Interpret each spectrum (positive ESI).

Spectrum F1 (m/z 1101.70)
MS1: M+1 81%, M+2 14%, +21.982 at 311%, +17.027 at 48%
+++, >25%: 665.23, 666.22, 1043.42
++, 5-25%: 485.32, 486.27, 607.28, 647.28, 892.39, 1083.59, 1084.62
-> [M+H]+ of C60H92N8O11; a weak lead is Aureobasidin A, CCC(C)C1NC(=O)C2CCCN2C(=O)C(Cc2ccccc2)N(C)C(=O)C(Cc2ccccc2)NC(=O)C(C(C)C)N(C)C(=O)C(C(C)CC)OC(=O)C(C(C)(C)O)N(C)C(=O)C(CC(C)C)NC(=O)C(C(C)C)N(C)C1=O or something close to it. This scan alone may not settle the call. Elutes at 1134 s. Energy setting: 35.
Chance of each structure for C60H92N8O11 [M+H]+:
  Aureobasidin A, CCC(C)C1NC(=O)C2CCCN2C(=O)C(Cc2ccccc2)N(C)C(=O)C(Cc2ccccc2)NC(=O)C(C(C)C)N(C)C(=O)C(C(C)CC)OC(=O)C(C(C)(C)O)N(C)C(=O)C(CC(C)C)NC(=O)C(C(C)C)N(C)C1=O, p=52%
  CCC(C)C1OC(=O)C(C(C)(C)O)N(C)C(=O)C(CC(C)C)NC(=O)C(C(C)C)N(C)C(=O)C(CC(C)C)NC(=O)C2CCCN2C(=O)C(Cc2ccccc2)N(C)C(=O)C(Cc2ccccc2)NC(=O)C(C(C)C)N(C)C1=O, p=3%
  other, p=45%

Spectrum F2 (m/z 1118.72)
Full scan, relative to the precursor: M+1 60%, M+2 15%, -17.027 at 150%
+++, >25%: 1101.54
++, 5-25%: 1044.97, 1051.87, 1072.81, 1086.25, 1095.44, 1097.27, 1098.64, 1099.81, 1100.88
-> Tentative composition C60H96N9O11+. This ion alone may not settle the call. Elutes at 1252 s. Energy setting: 35.

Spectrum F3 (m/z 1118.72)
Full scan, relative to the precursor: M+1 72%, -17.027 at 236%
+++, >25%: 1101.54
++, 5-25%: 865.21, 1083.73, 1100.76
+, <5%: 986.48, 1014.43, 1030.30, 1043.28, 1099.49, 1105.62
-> Tentative composition C60H96N9O11+. This ion alone may not settle the call. Elutes at 991 s. Energy setting: 35.

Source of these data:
Listed for the study as a whole: Arabidopsis thaliana, blank sample
Acquired on: LTQ-FT (Thermo Fisher Scientific)
Sample metadata: organism: Arabidopsis thaliana; tissue: leaf; genotype: wild-type
Title: Arabidopsis thaliana leaf metabolite analysis
